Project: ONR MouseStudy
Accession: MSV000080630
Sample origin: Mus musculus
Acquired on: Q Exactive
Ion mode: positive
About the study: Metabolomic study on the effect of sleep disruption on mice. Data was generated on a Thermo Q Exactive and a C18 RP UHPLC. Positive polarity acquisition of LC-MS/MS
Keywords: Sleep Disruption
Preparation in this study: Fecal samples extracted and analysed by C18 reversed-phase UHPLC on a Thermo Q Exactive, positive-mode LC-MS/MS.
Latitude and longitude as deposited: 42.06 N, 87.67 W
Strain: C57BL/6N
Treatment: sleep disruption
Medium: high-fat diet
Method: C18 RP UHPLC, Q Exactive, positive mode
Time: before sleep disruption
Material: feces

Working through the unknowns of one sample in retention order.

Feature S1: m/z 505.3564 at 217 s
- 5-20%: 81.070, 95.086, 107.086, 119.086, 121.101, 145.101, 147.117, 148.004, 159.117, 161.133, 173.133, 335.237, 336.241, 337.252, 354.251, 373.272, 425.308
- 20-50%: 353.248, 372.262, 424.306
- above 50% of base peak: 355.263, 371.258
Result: Composition C30H49O6+; not identified further. This scan alone may not settle the call.
Peaks: 81.070: C6H9+ | 95.086: C7H11+ | 107.086: C8H11+ | 119.086: C9H11+ | 121.101: C9H13+ | 145.101: C11H13+ | 147.117: C11H15+ | 159.117: C12H15+ | 161.133: C12H17+ | 173.133: C13H17+ | 355.263: C24H35O2+ loss of C6H14O4 | 371.258: C24H35O3+ loss of C6H14O3 | 373.272: C24H37O3+ loss of C6H12O3

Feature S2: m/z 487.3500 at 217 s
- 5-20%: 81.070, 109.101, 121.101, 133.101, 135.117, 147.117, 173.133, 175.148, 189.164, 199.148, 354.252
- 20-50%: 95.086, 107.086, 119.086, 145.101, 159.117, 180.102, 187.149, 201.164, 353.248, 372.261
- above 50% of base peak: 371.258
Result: Small ions: 173.133 C13H17+, 159.117 C12H15+, 147.117 C11H15+, 145.101 C11H13+, 135.117 C10H15+, 133.101 C10H13+, 121.101 C9H13+, 119.086 C9H11+, 109.101 C8H13+, 107.086 C8H11+, 95.086 C7H11+, 81.070 C6H9+.

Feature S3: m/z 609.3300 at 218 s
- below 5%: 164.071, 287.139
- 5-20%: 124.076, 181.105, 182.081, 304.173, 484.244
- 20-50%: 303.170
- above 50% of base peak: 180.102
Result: Likely formula C33H44N4O7 ([M+H]+, ion C33H45N4O7+). Class: Tetrapyrroles and derivatives.
Peaks: 124.076: C7H10NO+ | 164.071: C9H10NO2+ | 180.102: C10H14NO2+ | 182.081: C9H12NO3+ | 287.139: C16H19N2O3+ | 303.170: C17H23N2O3+
Candidates for C33H44N4O7 [M+H]+, with the chance of each: CCC1=C(C)C(Cc2[nH]c(Cc3[nH]c(CC4NC(=O)C(C)=C4CCO)c(C)c3CCC(=O)O)c(CCC(=O)O)c2C)NC1=O 30% | CC=C1C(=O)NC(Cc2[nH]c(Cc3[nH]c(=CC4NC(=O)C(C)C4CC)c(=CO)c3CCC(=O)O)c(CCC(=O)O)c2C)C1C 4% | CCC1C(=O)NC(Cc2[nH]c(Cc3[nH]c(C=C4NC(=O)C(C)C4CC)c(C)c3CCC(=O)O)c(CCC(=O)O)c2C)C1=CO 4% | other 62%

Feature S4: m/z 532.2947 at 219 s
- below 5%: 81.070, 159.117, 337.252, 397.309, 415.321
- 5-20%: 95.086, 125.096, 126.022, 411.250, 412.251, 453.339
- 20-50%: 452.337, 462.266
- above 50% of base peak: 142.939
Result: Best ion formula, uncertain: C26H46NO8S+. This spectrum alone may not be enough to confirm it.

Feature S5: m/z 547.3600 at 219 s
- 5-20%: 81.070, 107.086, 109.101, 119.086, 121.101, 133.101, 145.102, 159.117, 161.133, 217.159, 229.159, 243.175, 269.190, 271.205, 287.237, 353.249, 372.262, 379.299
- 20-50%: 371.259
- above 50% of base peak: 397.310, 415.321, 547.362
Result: Best ion formula, uncertain: C32H51O7+. This scan alone may not settle the call.
Peaks: 81.070: C6H9+ | 107.086: C8H11+ | 109.101: C8H13+ | 119.086: C9H11+ | 121.101: C9H13+ | 133.101: C10H13+ | 145.102: C11H13+ | 159.117: C12H15+ | 161.133: C12H17+ | 217.159: C15H21O+ | 229.159: C16H21O+ | 243.175: C17H23O+ | 269.190: C19H25O+ | 271.205: C19H27O+ | 287.237: C20H31O+ | 353.249: C24H33O2+ loss of C8H18O5 | 371.259: C24H35O3+ loss of C8H16O4 | 379.299: C27H39O+ loss of C5H12O6 | 397.310: C27H41O2+ loss of C5H10O5 | 415.321: C27H43O3+ loss of C5H8O4 | 547.362: C32H51O7+ (precursor)

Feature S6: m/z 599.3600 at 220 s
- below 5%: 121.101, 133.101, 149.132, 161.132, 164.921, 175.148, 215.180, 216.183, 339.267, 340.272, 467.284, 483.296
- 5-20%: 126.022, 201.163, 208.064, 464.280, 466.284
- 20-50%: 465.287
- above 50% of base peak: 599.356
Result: Likely formula C33H52O8 ([M+Na]+, ion C33H52NaO8+). Another ion of the same compound would help confirm this.
Peaks: 121.101: C9H13+ | 133.101: C10H13+ | 149.132: C11H17+ | 161.132: C12H17+ | 175.148: C13H19+ | 201.163: C15H21+ | 215.180: C16H23+ | 465.287: C26H41O7+ loss of C7H11NaO | 599.356: C33H52NaO8+ (precursor)

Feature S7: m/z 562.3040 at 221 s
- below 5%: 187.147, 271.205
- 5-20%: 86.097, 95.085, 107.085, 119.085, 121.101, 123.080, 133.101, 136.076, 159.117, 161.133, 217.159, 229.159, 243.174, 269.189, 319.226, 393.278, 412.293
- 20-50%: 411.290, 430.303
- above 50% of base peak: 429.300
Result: Likely formula C27H44O9S ([M+NH4]+, ion C27H48NO9S+). Class: Steroids and steroid derivatives.
Peaks: 95.085: C7H11+ | 107.085: C8H11+ | 119.085: C9H11+ | 121.101: C9H13+ | 123.080: C8H11O+ | 133.101: C10H13+ | 159.117: C12H15+ | 161.133: C12H17+ | 187.147: C14H19+ | 217.159: C15H21O+ | 229.159: C16H21O+ | 243.174: C17H23O+ | 269.189: C19H25O+ | 271.205: C19H27O+ | 319.226: C20H31O3+ | 411.290: C24H43O3S+ loss of C3H5NO6 | 429.300: C24H45O4S+ loss of C3H3NO5

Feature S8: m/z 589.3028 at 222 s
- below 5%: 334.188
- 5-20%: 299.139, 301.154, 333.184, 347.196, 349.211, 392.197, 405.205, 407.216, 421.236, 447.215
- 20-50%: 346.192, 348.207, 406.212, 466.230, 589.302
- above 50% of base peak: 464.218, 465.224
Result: Likely formula C33H40N4O6 ([M+H]+, ion C33H41N4O6+). Class: Tetrapyrroles and derivatives.
Peaks: 299.139: C17H19N2O3+ | 301.154: C17H21N2O3+ | 346.192: C22H24N3O+ | 348.207: C22H26N3O+ | 392.197: C23H26N3O3+ loss of C10H15NO3 | 406.212: C24H28N3O3+ loss of C9H13NO3 | 447.215: C28H31O5+ loss of C5H10N4O | 465.224: C28H33O6+ loss of C5H8N4 | 589.302: C33H41N4O6+ (precursor)
Candidates for C33H40N4O6 [M+H]+, with the chance of each: CC=C1C(=CC2=NC(=Cc3[nH]c(CC4NC(=O)C(CC)=C4C)c(C)c3CCC(=O)O)C(CCC(=O)O)=C2C)NC(=O)C1C (in silico) 10% | other 90%

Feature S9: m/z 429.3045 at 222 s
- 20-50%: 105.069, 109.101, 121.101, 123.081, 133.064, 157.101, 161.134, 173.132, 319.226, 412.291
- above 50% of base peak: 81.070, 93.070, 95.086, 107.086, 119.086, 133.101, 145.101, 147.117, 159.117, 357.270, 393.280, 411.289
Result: Best ion formula, uncertain: C21H41N4O5+. This spectrum alone may not be enough to confirm it.
Peaks: 81.070: C6H9+ | 93.070: C7H9+ | 95.086: C7H11+ | 105.069: C8H9+ | 107.086: C8H11+ | 109.101: C8H13+ | 119.086: C9H11+ | 121.101: C9H13+ | 123.081: C8H11O+ | 133.064: C9H9O+ | 133.101: C10H13+ | 145.101: C11H13+ | 147.117: C11H15+ | 157.101: C12H13+ | 159.117: C12H15+ | 161.134: C12H17+ | 173.132: C13H17+

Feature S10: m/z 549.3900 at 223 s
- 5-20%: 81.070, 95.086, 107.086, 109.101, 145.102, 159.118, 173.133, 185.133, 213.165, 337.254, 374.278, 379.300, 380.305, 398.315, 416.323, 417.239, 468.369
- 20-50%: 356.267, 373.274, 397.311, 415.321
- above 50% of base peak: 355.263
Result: Small ions: 173.133 C13H17+, 159.118 C12H15+, 145.102 C11H13+, 109.101 C8H13+, 107.086 C8H11+, 95.086 C7H11+, 81.070 C6H9+. Candidate ion formulas, none certain: C31H53N2O6+ (92% of fragment height).

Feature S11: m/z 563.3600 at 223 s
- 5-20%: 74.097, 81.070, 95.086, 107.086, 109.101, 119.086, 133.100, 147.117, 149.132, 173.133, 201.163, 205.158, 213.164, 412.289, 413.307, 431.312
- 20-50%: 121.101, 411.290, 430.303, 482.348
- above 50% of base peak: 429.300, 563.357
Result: Small ions: 173.133 C13H17+, 149.132 C11H17+, 147.117 C11H15+, 121.101 C9H13+, 119.086 C9H11+, 109.101 C8H13+, 107.086 C8H11+, 95.086 C7H11+, 81.070 C6H9+, 74.097 C4H12N+.

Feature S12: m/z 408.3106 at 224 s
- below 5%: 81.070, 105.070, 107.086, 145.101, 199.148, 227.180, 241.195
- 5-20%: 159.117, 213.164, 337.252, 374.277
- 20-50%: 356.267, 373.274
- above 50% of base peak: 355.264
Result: Tentatively 7alpha-hydroxy-3-oxo-5beta-cholan-24-oate, CC(CCC(=O)O)C1CCC2C3C(O)CC4CC(=O)CCC4(C)C3CCC12C or a related isomer (C24H38O4, [M+NH4]+). Class: Steroids and steroid derivatives.
Peaks: 81.070: C6H9+ | 105.070: C8H9+ | 107.086: C8H11+ | 145.101: C11H13+ | 159.117: C12H15+ | 199.148: C15H19+ | 213.164: C16H21+ loss of C8H21NO4 | 337.252: C24H33O+ loss of H9NO3 | 355.264: C24H35O2+ loss of 2 H2O + NH3 | 373.274: C24H37O3+ loss of H2O + NH3
Candidates for C24H38O4 [M+NH4]+, with the chance of each: Apocholic acid, CC(CCC(=O)O)C1CCC2=C3CCC4CC(O)CCC4(C)C3CC(O)C21C 30% | 7alpha-hydroxy-3-oxo-5beta-cholan-24-oate, CC(CCC(=O)O)C1CCC2C3C(O)CC4CC(=O)CCC4(C)C3CCC12C 12% | other 58%

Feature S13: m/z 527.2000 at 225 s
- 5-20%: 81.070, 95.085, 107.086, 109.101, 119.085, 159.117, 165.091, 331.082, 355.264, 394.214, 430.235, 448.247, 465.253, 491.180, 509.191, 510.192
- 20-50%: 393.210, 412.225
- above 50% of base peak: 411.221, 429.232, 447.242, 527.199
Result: Precursor loses H2O to 509.191, SO3 to 447.242. Small ions: 159.117 C12H15+, 119.085 C9H11+, 109.101 C8H13+, 107.086 C8H11+, 95.085 C7H11+, 81.070 C6H9+. Candidate ion formulas, none certain: C23H35N4O6S2+ (94% of fragment height).

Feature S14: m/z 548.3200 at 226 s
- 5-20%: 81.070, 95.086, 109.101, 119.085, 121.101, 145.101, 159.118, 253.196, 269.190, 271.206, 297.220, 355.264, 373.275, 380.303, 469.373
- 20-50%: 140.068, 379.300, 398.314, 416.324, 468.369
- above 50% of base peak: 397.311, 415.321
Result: Best ion formula, uncertain: C27H50NO8S+.
Peaks: 81.070: C6H9+ | 95.086: C7H11+ | 109.101: C8H13+ | 119.085: C9H11+ | 121.101: C9H13+ | 145.101: C11H13+ | 159.118: C12H15+ | 253.196: C19H25+ | 269.190: C19H25O+ | 271.206: C19H27O+ | 297.220: C21H29O+ | 397.311: C24H45O2S+ loss of C3H5NO6 | 415.321: C24H47O3S+ loss of C3H3NO5 | 468.369: C27H50NO5+ loss of SO3

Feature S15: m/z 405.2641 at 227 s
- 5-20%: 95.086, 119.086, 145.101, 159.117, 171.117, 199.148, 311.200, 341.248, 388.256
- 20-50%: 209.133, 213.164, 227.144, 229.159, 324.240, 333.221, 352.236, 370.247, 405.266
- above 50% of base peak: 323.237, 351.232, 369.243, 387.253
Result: Likely formula C24H36O5 ([M+H]+, ion C24H37O5+). Class: Steroids and steroid derivatives.
Peaks: 95.086: C7H11+ | 119.086: C9H11+ | 145.101: C11H13+ | 159.117: C12H15+ | 171.117: C13H15+ | 199.148: C15H19+ | 209.133: C16H17+ loss of C8H20O5 | 213.164: C16H21+ loss of C8H16O5 | 227.144: C16H19O+ loss of C8H18O4 | 229.159: C16H21O+ loss of C8H16O4 | 311.200: C21H27O2+ loss of C3H10O3 | 323.237: C23H31O+ loss of CH6O4 | 333.221: C24H29O+ loss of H8O4 | 341.248: C23H33O2+ loss of CH2O2 + H2O | 351.232: C24H31O2+ loss of 3 H2O | 369.243: C24H33O3+ loss of 2 H2O | 387.253: C24H35O4+ loss of H2O | 405.266: C24H37O5+ (precursor)
Candidates for C24H36O5 [M+H]+, with the chance of each: 7beta-hydroxy-3,12-dioxo-5beta-cholan-24-oate, CC(CCC(=O)O)C1CCC2C3C(O)CC4CC(=O)CCC4(C)C3CC(=O)C12C 19% | 3alpha-Hydroxy-1,7-dioxo-5beta-cholan-24-oic Acid, CC(CCC(=O)O)C1CCC2C3C(=O)CC4CC(O)CC(=O)C4(C)C3CCC12C 5% | 6,7-diketolithocholic acid, CC(CCC(=O)O)C1CCC2C3C(=O)C(=O)C4CC(O)CCC4(C)C3CCC12C 5% | 2beta,3beta-Dihydroxy-6-oxo-5alpha-chol-7-en-24-oic acid, CC(CCC(=O)O)C1CCC2C3=CC(=O)C4CC(O)C(O)CC4(C)C3CCC21C 3% | other 68%

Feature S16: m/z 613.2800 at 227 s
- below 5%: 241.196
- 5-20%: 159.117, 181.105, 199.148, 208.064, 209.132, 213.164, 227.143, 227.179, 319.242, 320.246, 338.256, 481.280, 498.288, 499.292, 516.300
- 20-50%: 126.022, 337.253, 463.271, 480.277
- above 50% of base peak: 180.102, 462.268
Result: Tentatively 3-Sulfocholyltaurine, CC(CCC(=O)NCCS(=O)(=O)O)C1CCC2C3C(O)CC4CC(OS(=O)(=O)O)CCC4(C)C3CC(O)C12C or a related isomer (C26H45NO10S2, [M+NH4]+). Class: Steroids and steroid derivatives.
Peaks: 126.022: C2H8NO3S+ | 159.117: C12H15+ | 180.102: C10H14NO2+ | 199.148: C15H19+ | 208.064: C7H14NO4S+ | 213.164: C16H21+ | 227.143: C16H19O+ | 227.179: C17H23+ | 241.196: C18H25+ | 498.288: C23H48NO6S2+ loss of C3HNO4 | 516.300: C26H46NO7S+ loss of H3NO3S
Candidates for C26H45NO10S2 [M+NH4]+, with the chance of each: 3-Sulfocholyltaurine, CC(CCC(=O)NCCS(=O)(=O)O)C1CCC2C3C(O)CC4CC(OS(=O)(=O)O)CCC4(C)C3CC(O)C12C 28% | CC(CCC(=O)NCCS(=O)(=O)O)C1CCC2C3C(OS(=O)(=O)O)CC4CC(O)CCC4(C)C3CC(O)C12C 14% | CC(CCC(=O)NCCS(=O)(=O)O)C1CCC2C3C(O)CC4CC(O)CCC4(C)C3CC(OS(=O)(=O)O)C12C (in silico) 3% | other 55%

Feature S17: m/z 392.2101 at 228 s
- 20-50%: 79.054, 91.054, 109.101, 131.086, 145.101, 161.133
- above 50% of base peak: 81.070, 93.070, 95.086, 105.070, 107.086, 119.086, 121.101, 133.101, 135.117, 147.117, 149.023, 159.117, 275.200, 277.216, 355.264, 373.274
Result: Likely formula C18H30O6S ([M+NH4]+, ion C18H34NO6S+).
Peaks: 79.054: C6H7+ | 81.070: C6H9+ | 91.054: C7H7+ | 93.070: C7H9+ | 95.086: C7H11+ | 105.070: C8H9+ | 107.086: C8H11+ | 109.101: C8H13+ | 119.086: C9H11+ | 121.101: C9H13+ | 131.086: C10H11+ | 133.101: C10H13+ | 135.117: C10H15+ | 145.101: C11H13+ | 147.117: C11H15+ | 149.023: C8H5O3+ | 159.117: C12H15+ | 161.133: C12H17+

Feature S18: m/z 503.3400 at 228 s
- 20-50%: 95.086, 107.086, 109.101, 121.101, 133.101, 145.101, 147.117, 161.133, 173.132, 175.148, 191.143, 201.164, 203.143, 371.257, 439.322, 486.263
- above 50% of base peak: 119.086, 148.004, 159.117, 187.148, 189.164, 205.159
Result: Likely formula C30H46O6 ([M+H]+, ion C30H47O6+). This scan alone may not settle the call.
Peaks: 95.086: C7H11+ | 107.086: C8H11+ | 109.101: C8H13+ | 119.086: C9H11+ | 121.101: C9H13+ | 133.101: C10H13+ | 145.101: C11H13+ | 147.117: C11H15+ | 159.117: C12H15+ | 161.133: C12H17+ | 173.132: C13H17+ | 175.148: C13H19+ | 187.148: C14H19+ | 189.164: C14H21+ | 191.143: C13H19O+ | 201.164: C15H21+ | 203.143: C14H19O+ | 205.159: C14H21O+ | 371.257: C24H35O3+ loss of C6H12O3 | 439.322: C29H43O3+ loss of CH2O2 + H2O

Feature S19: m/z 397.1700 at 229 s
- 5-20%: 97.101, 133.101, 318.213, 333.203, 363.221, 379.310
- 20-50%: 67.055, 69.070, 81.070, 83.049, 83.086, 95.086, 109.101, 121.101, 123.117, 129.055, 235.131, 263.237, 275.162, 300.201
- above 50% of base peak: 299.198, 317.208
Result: Small ions: 133.101 C10H13+, 123.117 C9H15+, 121.101 C9H13+, 109.101 C8H13+, 97.101 C7H13+, 95.086 C7H11+, 83.086 C6H11+, 81.070 C6H9+, 69.070 C5H9+, 67.055 C5H7+.

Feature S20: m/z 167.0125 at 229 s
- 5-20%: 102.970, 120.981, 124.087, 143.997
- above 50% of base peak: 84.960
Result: Reads as inorganic or metal-containing ion.

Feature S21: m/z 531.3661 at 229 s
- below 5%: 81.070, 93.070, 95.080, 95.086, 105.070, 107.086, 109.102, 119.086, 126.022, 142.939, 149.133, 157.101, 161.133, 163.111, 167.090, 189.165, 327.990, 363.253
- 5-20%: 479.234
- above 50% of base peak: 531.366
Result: Small ions: 161.133 C12H17+, 157.101 C12H13+, 149.133 C11H17+, 119.086 C9H11+, 109.102 C8H13+, 107.086 C8H11+, 105.070 C8H9+, 95.086 C7H11+, 93.070 C7H9+, 81.070 C6H9+.

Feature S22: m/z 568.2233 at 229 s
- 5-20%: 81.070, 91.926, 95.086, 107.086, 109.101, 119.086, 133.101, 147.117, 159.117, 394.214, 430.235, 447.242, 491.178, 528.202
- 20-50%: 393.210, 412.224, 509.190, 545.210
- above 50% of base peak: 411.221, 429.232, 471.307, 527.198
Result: Small ions: 159.117 C12H15+, 147.117 C11H15+, 133.101 C10H13+, 119.086 C9H11+, 109.101 C8H13+, 107.086 C8H11+, 95.086 C7H11+, 81.070 C6H9+.
